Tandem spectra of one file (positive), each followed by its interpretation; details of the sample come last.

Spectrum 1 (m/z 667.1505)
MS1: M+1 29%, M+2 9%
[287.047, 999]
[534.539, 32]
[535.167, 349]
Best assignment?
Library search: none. Formula candidates: C27H32NaO18+ 0.18. Eluted at 46.7 min. CE 35.

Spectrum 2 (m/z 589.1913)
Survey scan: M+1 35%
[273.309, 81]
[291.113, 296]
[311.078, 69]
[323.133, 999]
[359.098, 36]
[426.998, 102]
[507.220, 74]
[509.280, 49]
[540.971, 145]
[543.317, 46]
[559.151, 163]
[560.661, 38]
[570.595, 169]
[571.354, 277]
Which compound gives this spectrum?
Ion formula probably C29H33O13+. Some main peaks are unassigned, so the spectrum may be mixed. Eluted at 46.8 min. CE 35.

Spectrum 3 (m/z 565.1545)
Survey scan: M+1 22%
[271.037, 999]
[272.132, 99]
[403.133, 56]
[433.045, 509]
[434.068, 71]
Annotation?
Ion formula probably C26H29O14+. This scan alone may not settle the call. Eluted at 46.9 min. CE 35.

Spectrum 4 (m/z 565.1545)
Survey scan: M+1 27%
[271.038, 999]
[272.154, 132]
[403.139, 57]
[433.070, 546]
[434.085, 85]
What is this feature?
Ion formula probably C26H29O14+. This scan alone may not settle the call. (p = 0.88). Eluted at 46.9 min. CE 35.
Candidates, with the chance of each: Apiin, O=c1cc(-c2ccc(O)cc2)oc2cc(OC3OC(CO)C(O)C(O)C3OC3OCC(O)(CO)C3O)cc(O)c12 as [M+H]+ (21%) | Pelargonidin 3-lathyroside, OCC1OC(Oc2cc3c(O)cc(O)cc3[o+]c2-c2ccc(O)cc2)C(OC2OCC(O)C(O)C2O)C(O)C1O as [M]+ (4%) | not listed (75%)

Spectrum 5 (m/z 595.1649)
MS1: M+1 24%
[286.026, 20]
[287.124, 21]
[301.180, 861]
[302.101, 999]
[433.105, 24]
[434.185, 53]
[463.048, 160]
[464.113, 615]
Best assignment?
Ion formula probably C27H31O15+. This scan alone may not settle the call. (p = 0.90). Eluted at 47.0 min. CE 35.
Candidates, with the chance of each: Peonidin 3-O-sambubioside, COc1cc(-c2[o+]c3cc(O)cc(O)c3cc2OC2OC(CO)C(O)C(O)C2OC2OCC(O)C(O)C2O)ccc1O as [M]+ (4%) | COc1cc(-c2[o+]c3cc(O)cc(O)c3cc2OC2OC(CO)C(OC3OC(CO)C(O)C3O)C(O)C2O)ccc1O as [M]+ (3%) | COc1ccc(-c2cc(=O)c3c(O)cc(OC4OC(CO)C(OC5OCC(O)C(O)C5O)C(O)C4O)cc3o2)cc1O as [M+H]+ (3%) | not listed (90%)

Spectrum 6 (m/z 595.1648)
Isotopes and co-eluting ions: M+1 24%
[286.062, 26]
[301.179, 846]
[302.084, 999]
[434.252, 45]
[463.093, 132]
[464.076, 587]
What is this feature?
Ion formula probably C27H31O15+. This scan alone may not settle the call. (p = 0.90). Eluted at 47.0 min. CE 35.
Candidates, with the chance of each: Peonidin 3-O-sambubioside, COc1cc(-c2[o+]c3cc(O)cc(O)c3cc2OC2OC(CO)C(O)C(O)C2OC2OCC(O)C(O)C2O)ccc1O as [M]+ (4%) | COc1cc(-c2[o+]c3cc(O)cc(O)c3cc2OC2OC(CO)C(OC3OC(CO)C(O)C3O)C(O)C2O)ccc1O as [M]+ (3%) | COc1ccc(-c2cc(=O)c3c(O)cc(OC4OC(CO)C(OC5OCC(O)C(O)C5O)C(O)C4O)cc3o2)cc1O as [M+H]+ (3%) | not listed (90%)

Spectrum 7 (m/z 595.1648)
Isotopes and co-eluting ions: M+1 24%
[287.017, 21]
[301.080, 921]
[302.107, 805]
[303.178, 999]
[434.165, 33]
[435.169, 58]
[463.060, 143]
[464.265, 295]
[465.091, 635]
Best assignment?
Ion formula probably C27H31O15+. This scan alone may not settle the call. Eluted at 47.0 min. CE 35.

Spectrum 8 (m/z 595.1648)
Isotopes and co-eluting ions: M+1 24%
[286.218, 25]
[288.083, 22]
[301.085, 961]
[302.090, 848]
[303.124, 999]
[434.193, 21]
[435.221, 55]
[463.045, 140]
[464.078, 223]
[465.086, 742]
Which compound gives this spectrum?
Ion formula probably C27H31O15+. Eluted at 47.1 min. CE 35.

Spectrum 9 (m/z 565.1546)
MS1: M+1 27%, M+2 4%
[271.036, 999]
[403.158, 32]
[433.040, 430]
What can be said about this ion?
Ion formula probably C26H29O14+. This scan alone may not settle the call. Eluted at 47.2 min. CE 35.

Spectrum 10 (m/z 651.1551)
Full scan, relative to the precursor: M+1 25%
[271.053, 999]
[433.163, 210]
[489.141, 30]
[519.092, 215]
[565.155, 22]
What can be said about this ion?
Ion formula probably C29H31O17+. This scan alone may not settle the call. Eluted at 47.3 min. CE 35.

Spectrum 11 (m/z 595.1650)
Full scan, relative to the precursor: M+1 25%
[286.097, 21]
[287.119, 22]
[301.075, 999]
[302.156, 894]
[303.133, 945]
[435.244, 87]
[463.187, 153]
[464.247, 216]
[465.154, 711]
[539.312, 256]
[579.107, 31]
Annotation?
The ion is C27H31O15+. This scan alone may not settle the call. Some main peaks are unassigned, so the spectrum may be mixed. Eluted at 47.3 min. CE 35.

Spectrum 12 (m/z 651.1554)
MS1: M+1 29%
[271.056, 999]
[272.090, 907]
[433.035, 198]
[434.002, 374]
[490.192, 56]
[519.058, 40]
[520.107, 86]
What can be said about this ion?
Ion formula probably C29H31O17+. This scan alone may not settle the call. Eluted at 47.3 min. CE 35.

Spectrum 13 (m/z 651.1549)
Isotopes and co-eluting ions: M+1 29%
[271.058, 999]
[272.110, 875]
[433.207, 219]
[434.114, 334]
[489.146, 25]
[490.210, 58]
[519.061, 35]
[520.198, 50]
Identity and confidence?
Ion formula probably C29H31O17+. This scan alone may not settle the call. Eluted at 47.4 min. CE 35.

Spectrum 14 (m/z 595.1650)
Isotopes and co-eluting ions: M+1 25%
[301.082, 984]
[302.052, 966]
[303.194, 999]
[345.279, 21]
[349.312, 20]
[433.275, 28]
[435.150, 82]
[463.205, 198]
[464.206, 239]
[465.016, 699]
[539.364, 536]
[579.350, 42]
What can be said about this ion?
Ion formula probably C27H31O15+. This scan alone may not settle the call. Some main peaks are unassigned, so the spectrum may be mixed. Eluted at 47.4 min. CE 35.

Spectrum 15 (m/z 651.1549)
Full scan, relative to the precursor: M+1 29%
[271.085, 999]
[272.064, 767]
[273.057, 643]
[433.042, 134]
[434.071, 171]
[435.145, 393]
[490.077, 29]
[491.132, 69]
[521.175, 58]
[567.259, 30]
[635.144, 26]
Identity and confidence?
Ion formula probably C29H31O17+. This scan alone may not settle the call. Eluted at 47.4 min. CE 35.

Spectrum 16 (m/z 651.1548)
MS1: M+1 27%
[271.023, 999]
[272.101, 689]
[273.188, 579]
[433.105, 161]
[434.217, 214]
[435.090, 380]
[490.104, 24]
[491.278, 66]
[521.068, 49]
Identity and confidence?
Ion formula probably C29H31O17+. This scan alone may not settle the call. Some main peaks are unassigned, so the spectrum may be mixed. Eluted at 47.4 min. CE 35.

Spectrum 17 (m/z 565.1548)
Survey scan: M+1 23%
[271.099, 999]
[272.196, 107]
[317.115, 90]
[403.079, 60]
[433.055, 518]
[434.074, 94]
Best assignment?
Ion formula probably C26H29O14+. This scan alone may not settle the call. Some main peaks are unassigned, so the spectrum may be mixed. Eluted at 47.4 min. CE 35.

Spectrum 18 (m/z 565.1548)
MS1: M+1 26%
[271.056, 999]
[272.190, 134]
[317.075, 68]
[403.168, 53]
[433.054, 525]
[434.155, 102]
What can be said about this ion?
Ion formula probably C26H29O14+. This scan alone may not settle the call. Eluted at 47.5 min. CE 35.

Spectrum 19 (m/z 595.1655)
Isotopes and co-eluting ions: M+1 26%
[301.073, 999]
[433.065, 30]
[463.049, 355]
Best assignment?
The ion is C27H31O15+. This scan alone may not settle the call. Eluted at 47.6 min. CE 35.

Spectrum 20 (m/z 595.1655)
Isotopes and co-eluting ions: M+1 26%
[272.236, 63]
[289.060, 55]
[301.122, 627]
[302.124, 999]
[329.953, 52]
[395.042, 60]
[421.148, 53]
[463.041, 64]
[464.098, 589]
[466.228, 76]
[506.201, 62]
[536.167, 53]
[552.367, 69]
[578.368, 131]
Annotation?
The ion is C27H31O15+. This scan alone may not settle the call. Eluted at 47.6 min. CE 35.

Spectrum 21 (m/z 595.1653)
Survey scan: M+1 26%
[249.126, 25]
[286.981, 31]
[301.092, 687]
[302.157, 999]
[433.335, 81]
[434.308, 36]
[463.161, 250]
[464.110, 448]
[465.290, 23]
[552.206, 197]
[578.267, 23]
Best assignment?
The ion is C27H31O15+. This scan alone may not settle the call. (p = 0.90). Eluted at 47.6 min. CE 35.
Candidates, with the chance of each: Peonidin 3-O-sambubioside, COc1cc(-c2[o+]c3cc(O)cc(O)c3cc2OC2OC(CO)C(O)C(O)C2OC2OCC(O)C(O)C2O)ccc1O as [M]+ (5%) | COc1cc(O)c2c(=O)c(OC3OCC(OC4OC(CO)C(O)C(O)C4O)C(O)C3O)c(-c3ccc(O)cc3)oc2c1 as [M+H]+ (4%) | COc1cc(-c2[o+]c3cc(O)cc(O)c3cc2OC2OC(CO)C(OC3OC(CO)C(O)C3O)C(O)C2O)ccc1O as [M]+ (3%) | COc1cc(-c2cc(=O)c3c(O)cc(OC4OC(CO)C(O)C(O)C4OC4OC(CO)C(O)C4O)cc3o2)ccc1O as [M+H]+ (3%) | COc1ccc(-c2cc(=O)c3c(O)cc(OC4OC(CO)C(OC5OCC(O)C(O)C5O)C(O)C4O)cc3o2)cc1O as [M+H]+ (3%) | not listed (82%)

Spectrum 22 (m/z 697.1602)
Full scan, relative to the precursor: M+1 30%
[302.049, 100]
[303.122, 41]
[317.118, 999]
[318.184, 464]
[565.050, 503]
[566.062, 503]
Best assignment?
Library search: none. Formula candidates: C24H34N4O18P+ 0.11. Eluted at 47.7 min. CE 35.

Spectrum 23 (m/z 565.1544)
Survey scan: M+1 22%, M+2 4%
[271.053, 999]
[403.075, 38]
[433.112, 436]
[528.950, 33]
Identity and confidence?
Ion formula probably C26H29O14+. (p = 0.89). Eluted at 47.7 min. CE 35.
Candidates for C26H28O14 [M+H]+, with the chance of each: Apiin, O=c1cc(-c2ccc(O)cc2)oc2cc(OC3OC(CO)C(O)C(O)C3OC3OCC(O)(CO)C3O)cc(O)c12 (26%) | not listed (74%)

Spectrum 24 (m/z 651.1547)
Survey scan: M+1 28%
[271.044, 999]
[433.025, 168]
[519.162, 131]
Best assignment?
Ion formula probably C29H31O17+. This scan alone may not settle the call. (p = 0.83). Eluted at 47.8 min. CE 35.
Candidates, with the chance of each: Apigenin 7-O-(6''-malonyl-apiosyl-glucoside), O=C(O)CC(=O)OCC1OC(OCC2OC(Oc3cc(O)c4c(=O)cc(-c5ccc(O)cc5)oc4c3)C(O)C(O)C2O)C(O)C1O as [M+H]+ (13%) | O=C(O)CC(=O)OCC1OC(Oc2cc3c(O)cc(O)cc3[o+]c2-c2ccc(O)cc2)C(OC2OCC(O)C(O)C2O)C(O)C1O as [M]+ (5%) | Malonylapiin, O=C(O)CC(=O)OCC1OC(Oc2cc(O)c3c(=O)cc(-c4ccc(O)cc4)oc3c2)C(OC2OCC(O)(CO)C2O)C(O)C1O as [M+H]+ (5%) | not listed (77%)

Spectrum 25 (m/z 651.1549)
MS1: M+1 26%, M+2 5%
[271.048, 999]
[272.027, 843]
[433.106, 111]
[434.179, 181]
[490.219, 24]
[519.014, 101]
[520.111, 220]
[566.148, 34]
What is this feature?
Ion formula probably C29H31O17+. This scan alone may not settle the call. Some main peaks are unassigned, so the spectrum may be mixed. Eluted at 47.9 min. CE 35.

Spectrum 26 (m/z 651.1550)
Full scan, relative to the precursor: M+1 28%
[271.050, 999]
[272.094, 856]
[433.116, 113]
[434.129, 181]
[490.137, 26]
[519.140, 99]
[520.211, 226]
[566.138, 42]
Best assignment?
Ion formula probably C29H31O17+. This scan alone may not settle the call. Some main peaks are unassigned, so the spectrum may be mixed. Eluted at 47.9 min. CE 35.

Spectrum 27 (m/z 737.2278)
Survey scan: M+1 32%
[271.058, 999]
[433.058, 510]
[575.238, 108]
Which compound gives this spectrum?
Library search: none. Formula candidates: C28H42N4O17P+ 0.15. Eluted at 47.9 min. CE 35.

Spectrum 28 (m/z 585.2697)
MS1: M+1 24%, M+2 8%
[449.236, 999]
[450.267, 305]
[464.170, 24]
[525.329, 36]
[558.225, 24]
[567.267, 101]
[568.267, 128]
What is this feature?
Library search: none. Formula candidates: C26H42N4O9P+ 0.20. Eluted at 48.0 min. CE 35.

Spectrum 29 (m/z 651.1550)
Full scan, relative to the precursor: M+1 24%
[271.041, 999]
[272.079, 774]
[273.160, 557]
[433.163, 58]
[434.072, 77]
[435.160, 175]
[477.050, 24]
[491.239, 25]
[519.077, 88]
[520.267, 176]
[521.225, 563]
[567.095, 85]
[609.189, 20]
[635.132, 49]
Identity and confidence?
Ion formula probably C29H31O17+. This scan alone may not settle the call. Some main peaks are unassigned, so the spectrum may be mixed. Eluted at 48.0 min. CE 35.

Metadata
Listed for the study as a whole: Petroselinum crispum, blank sample
Instrument: LTQ-FT (Thermo Fisher Scientific)
Sample: tissue: shoot; organism: Petroselinum crispum; cultivar: Paramount
Study: LC-MS analysis of parsley
